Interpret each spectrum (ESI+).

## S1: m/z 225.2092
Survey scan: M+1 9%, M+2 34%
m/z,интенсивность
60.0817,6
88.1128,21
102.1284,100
By mass alone: 102.1284 C6H16N+, 88.1128 C5H14N+, 60.0817 C3H10N+. Formula: undetermined. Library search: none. Eluted at 12.3 min. CE 40.

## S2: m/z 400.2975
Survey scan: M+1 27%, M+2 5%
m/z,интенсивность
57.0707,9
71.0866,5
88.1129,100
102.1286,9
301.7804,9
By mass alone: 102.1286 C6H16N+, 88.1129 C5H14N+, 57.0707 C4H9+. Ranked ion formulas (unconfirmed): C22H43NO3P+ (76% of fragment height). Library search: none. Eluted at 12.3 min. CE 40.

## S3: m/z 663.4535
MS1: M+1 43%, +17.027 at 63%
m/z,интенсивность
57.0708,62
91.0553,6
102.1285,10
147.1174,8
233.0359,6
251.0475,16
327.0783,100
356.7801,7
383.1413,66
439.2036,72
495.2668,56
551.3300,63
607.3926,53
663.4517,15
By mass alone: 147.1174 C11H15+, 102.1285 C6H16N+, 91.0553 C7H7+, 57.0708 C4H9+. Formula: undetermined. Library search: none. Eluted at 12.3 min. CE 40.

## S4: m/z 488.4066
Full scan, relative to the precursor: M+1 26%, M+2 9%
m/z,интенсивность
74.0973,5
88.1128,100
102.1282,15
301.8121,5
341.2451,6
By mass alone: 102.1282 C6H16N+, 88.1128 C5H14N+. Formula: undetermined. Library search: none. Eluted at 12.3 min. CE 40.

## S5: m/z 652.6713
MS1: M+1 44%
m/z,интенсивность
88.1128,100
By mass alone: 88.1128 C5H14N+. Ranked ion formulas (unconfirmed): C41H86N3O2+ (54% of fragment height). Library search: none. Eluted at 12.3 min. CE 40.

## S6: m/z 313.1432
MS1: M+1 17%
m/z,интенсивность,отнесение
57.0710,6,C4H9+
88.1128,5,
91.0549,100,C7H7+
149.0236,33,C8H5O3+ (C11H16O lost)
301.7921,5,
[M+H]+ of C19H20O4; probably Benzyl butyl phthalate, CCCCOC(=O)c1ccccc1C(=O)OCc1ccccc1 or a near isomer. Likely class: Benzene and substituted derivatives. Confidence 0.81. Eluted at 12.3 min. CE 40.
Candidates for C19H20O4 [M+H]+, with the chance of each: Benzyl butyl phthalate, CCCCOC(=O)c1ccccc1C(=O)OCc1ccccc1, p=0.81; not listed, p=0.19

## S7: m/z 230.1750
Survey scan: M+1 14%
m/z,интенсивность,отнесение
55.0551,13,C4H7+ (C8H17NO3 lost)
58.0660,8,C3H8N+ (C9H16O3 lost)
67.0552,5,C5H7+ (C7H17NO3 lost)
79.0551,7,C6H7+ (C6H17NO3 lost)
83.0864,13,C6H11+ (C6H13NO3 lost)
97.1019,18,C7H13+ (C5H11NO3 lost)
107.0861,16,C8H11+ (C4H13NO3 lost)
124.1124,8,C8H14N+ (C4H10O3 lost)
125.0966,19,C8H13O+ (C4H11NO2 lost)
135.0804,11,C9H11O+ (C3H13NO2 lost)
142.1226,10,C8H16NO+ (C4H8O2 lost)
152.1077,6,C9H14NO+ (C3H10O2 lost)
153.0911,11,C9H13O2+ (C3H11NO lost)
170.1178,100,C9H16NO2+ (C3H8O lost)
Ion C12H24NO3+, likely [M+H]+ of C12H23NO3; structure open. Likely class: Fatty Acyls. Confidence 0.78. Eluted at 12.4 min. CE 40.

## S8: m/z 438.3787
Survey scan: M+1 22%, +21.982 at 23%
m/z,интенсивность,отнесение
71.9874,10,
88.1130,34,
89.0605,92,
102.1286,31,
113.0603,40,C6H9O2+
115.0653,13,
133.0863,38,
151.0965,12,C6H15O4+
214.0354,12,
239.1495,100,C10H23O6+ (C13H29N lost)
301.7743,25,
Tentative composition C23H52NO6+. Likely class: Organooxygen compounds. Confidence 0.75. Eluted at 12.3 min. CE 40.

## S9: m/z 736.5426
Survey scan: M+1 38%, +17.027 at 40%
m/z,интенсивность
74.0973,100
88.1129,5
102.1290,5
By mass alone: 88.1129 C5H14N+, 74.0973 C4H12N+. Formula: undetermined. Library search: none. Eluted at 12.3 min. CE 40.

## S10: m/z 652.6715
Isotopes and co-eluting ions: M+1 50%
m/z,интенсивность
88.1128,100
By mass alone: 88.1128 C5H14N+. Ranked ion formulas (unconfirmed): C41H86N3O2+ (68% of fragment height). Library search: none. Eluted at 12.3 min. CE 40.

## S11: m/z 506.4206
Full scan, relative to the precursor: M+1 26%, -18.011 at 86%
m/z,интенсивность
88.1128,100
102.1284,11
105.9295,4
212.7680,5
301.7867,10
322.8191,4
Ranked ion formulas (unconfirmed): C31H56NO4+ (58% of fragment height). Under C31H56NO4+: fragment formulas: 102.1284 C6H16N+, 88.1128 C5H14N+. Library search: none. Eluted at 12.3 min. CE 40.

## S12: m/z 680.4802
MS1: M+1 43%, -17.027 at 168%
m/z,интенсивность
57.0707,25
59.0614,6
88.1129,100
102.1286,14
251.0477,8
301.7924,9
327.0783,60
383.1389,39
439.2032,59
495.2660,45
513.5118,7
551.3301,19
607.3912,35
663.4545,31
Ion formula C42H67NO4P+; adduct and structure open. This ion alone may not settle the call. Eluted at 12.3 min. CE 40.

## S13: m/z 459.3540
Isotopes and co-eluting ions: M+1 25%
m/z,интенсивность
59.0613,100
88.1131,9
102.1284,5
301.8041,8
Ranked ion formulas (unconfirmed): C23H47N4O5+ (73% of fragment height). If right, neutral C23H46N4O5, [M+H]+. Under C23H47N4O5+: assigned ions: 102.1284 C6H16N+, 88.1131 C5H14N+, 59.0613 C2H7N2+. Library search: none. Eluted at 12.3 min. CE 40.

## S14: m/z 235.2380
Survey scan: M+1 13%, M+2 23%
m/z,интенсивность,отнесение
76.0768,5,C3H10NO+ (C9H21NO lost)
86.0971,14,C5H12N+ (C7H19NO2 lost)
118.1231,100,C6H16NO+ (C6H15NO lost)
132.1385,11,C7H18NO+ (C5H13NO lost)
Tentative composition C12H31N2O2+. This scan alone may not settle the call. Confidence 0.80. Eluted at 12.3 min. CE 40.

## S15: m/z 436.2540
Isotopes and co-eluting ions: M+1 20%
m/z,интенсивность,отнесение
69.0343,10,C4H5O+
113.0602,100,C6H9O2+
Tentative composition C20H38NO9+. Confidence 0.81. Eluted at 12.3 min. CE 40.

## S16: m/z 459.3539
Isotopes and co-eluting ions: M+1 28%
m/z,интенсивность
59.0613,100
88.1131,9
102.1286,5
By mass alone: 102.1286 C6H16N+, 88.1131 C5H14N+, 59.0613 C2H7N2+. Ranked ion formulas (unconfirmed): C23H47N4O5+ (75% of fragment height). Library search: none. Eluted at 12.3 min. CE 40.

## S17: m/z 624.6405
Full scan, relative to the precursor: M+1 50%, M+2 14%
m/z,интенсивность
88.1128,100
By mass alone: 88.1128 C5H14N+. Ranked ion formulas (unconfirmed): C39H82N3O2+ (54% of fragment height). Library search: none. Eluted at 12.3 min. CE 40.

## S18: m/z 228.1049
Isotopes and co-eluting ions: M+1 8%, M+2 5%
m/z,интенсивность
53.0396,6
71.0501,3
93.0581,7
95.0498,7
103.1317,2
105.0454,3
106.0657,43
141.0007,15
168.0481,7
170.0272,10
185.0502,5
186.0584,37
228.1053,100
Reads as metal adduct ion. Confidence 0.63. Eluted at 12.3 min. CE 40.

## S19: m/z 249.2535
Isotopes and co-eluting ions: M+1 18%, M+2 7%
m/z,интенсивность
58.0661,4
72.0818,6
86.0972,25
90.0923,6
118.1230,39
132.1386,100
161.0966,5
By mass alone: 132.1386 C7H18NO+, 118.1230 C6H16NO+, 90.0923 C4H12NO+. Formula: undetermined. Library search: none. Eluted at 12.3 min. CE 40.

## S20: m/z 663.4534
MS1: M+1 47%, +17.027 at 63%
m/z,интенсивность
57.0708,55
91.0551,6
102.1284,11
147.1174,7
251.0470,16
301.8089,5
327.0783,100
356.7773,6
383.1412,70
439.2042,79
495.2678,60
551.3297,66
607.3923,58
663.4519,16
By mass alone: 147.1174 C11H15+, 102.1284 C6H16N+, 91.0551 C7H7+, 57.0708 C4H9+. Formula: undetermined. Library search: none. Eluted at 12.3 min. CE 40.

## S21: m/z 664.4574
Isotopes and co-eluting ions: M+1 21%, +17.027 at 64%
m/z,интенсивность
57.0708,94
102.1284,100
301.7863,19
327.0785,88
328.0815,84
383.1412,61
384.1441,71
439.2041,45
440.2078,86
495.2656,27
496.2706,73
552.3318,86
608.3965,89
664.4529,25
Ion formula C42H64O4P+; adduct and structure open. What was isolated is the M+1 isotope of that ion. Eluted at 12.3 min. CE 40.

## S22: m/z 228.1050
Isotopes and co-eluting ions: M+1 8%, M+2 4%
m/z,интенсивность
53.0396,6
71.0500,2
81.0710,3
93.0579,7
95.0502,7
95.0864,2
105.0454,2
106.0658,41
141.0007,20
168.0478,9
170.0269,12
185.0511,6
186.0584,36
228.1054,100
Reads as metal adduct ion. Confidence 0.63. Eluted at 12.3 min. CE 40.

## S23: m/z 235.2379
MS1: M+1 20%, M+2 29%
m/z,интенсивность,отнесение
58.0662,6,C3H8N+ (C9H23NO2 lost)
72.0816,5,C4H10N+ (C8H21NO2 lost)
76.0763,5,C3H10NO+ (C9H21NO lost)
86.0972,13,C5H12N+ (C7H19NO2 lost)
118.1231,100,C6H16NO+ (C6H15NO lost)
132.1386,12,C7H18NO+ (C5H13NO lost)
Tentative composition C12H31N2O2+. This scan alone may not settle the call. Confidence 0.80. Eluted at 12.3 min. CE 40.

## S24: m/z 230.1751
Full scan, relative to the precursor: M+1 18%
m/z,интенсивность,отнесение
55.0552,13,C4H7+ (C8H17NO3 lost)
58.0660,10,C3H8N+ (C9H16O3 lost)
67.0552,4,C5H7+ (C7H17NO3 lost)
79.0550,7,C6H7+ (C6H17NO3 lost)
83.0863,14,C6H11+ (C6H13NO3 lost)
97.1019,18,C7H13+ (C5H11NO3 lost)
107.0861,16,C8H11+ (C4H13NO3 lost)
124.1127,7,C8H14N+ (C4H10O3 lost)
125.0965,19,C8H13O+ (C4H11NO2 lost)
135.0805,12,C9H11O+ (C3H13NO2 lost)
142.1226,10,C8H16NO+ (C4H8O2 lost)
152.1075,6,C9H14NO+ (C3H10O2 lost)
153.0912,9,C9H13O2+ (C3H11NO lost)
170.1178,100,C9H16NO2+ (C3H8O lost)
Ion C12H24NO3+, likely [M+H]+ of C12H23NO3; structure open. Likely class: Fatty Acyls. Confidence 0.78. Eluted at 12.3 min. CE 40.

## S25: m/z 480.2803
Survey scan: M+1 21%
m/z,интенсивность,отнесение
69.0343,12,C4H5O+
88.1128,7,
102.1282,5,
113.0603,100,C6H9O2+
[M+NH4]+ of C22H38O10; best candidate, uncertain: C=C(C)C(=O)OCCOCCOCCOCCOCCOCCOCCOC(=O)C(=C)C. Likely class: Carboxylic acids and derivatives. Confidence 0.55. Eluted at 12.3 min. CE 40.
Candidates for C22H38O10 [M+NH4]+, with the chance of each: C=C(C)C(=O)OCCOCCOCCOCCOCCOCCOCCOC(=O)C(=C)C, p=0.55; not listed, p=0.45

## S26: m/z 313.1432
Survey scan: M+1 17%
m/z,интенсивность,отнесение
91.0550,100,C7H7+
149.0237,30,C8H5O3+ (C11H16O lost)
[M+H]+ of C19H20O4; probably Benzyl butyl phthalate, CCCCOC(=O)c1ccccc1C(=O)OCc1ccccc1 or a near isomer. Likely class: Benzene and substituted derivatives. Confidence 0.81. Eluted at 12.3 min. CE 40.
Candidates for C19H20O4 [M+H]+, with the chance of each: Benzyl butyl phthalate, CCCCOC(=O)c1ccccc1C(=O)OCc1ccccc1, p=0.81; not listed, p=0.19

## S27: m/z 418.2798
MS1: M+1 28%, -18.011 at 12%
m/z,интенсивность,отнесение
81.9887,4,
88.1129,100,C5H14N+
301.8002,14,
392.3752,6,
Tentative composition C21H40NO7+. This scan alone may not settle the call. Confidence 0.70. Eluted at 12.3 min. CE 40.

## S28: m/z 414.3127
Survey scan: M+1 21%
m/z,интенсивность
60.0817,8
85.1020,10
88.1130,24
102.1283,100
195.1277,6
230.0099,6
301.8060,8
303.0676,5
By mass alone: 102.1283 C6H16N+, 88.1130 C5H14N+, 85.1020 C6H13+, 60.0817 C3H10N+. Ranked ion formulas (unconfirmed): C25H40N3O2+ (67% of fragment height). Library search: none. Eluted at 12.3 min. CE 40.

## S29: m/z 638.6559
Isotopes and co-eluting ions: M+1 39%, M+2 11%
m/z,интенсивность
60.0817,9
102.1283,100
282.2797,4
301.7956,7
Ranked ion formulas (unconfirmed): C40H84N3O2+ (64% of fragment height). Under C40H84N3O2+: assigned ions: 102.1283 C6H16N+, 60.0817 C3H10N+. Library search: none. Eluted at 12.3 min. CE 40.

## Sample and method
MS platform: Thermo Q Exactive HF hybrid Orbitrap
Run type: blank
Dataset: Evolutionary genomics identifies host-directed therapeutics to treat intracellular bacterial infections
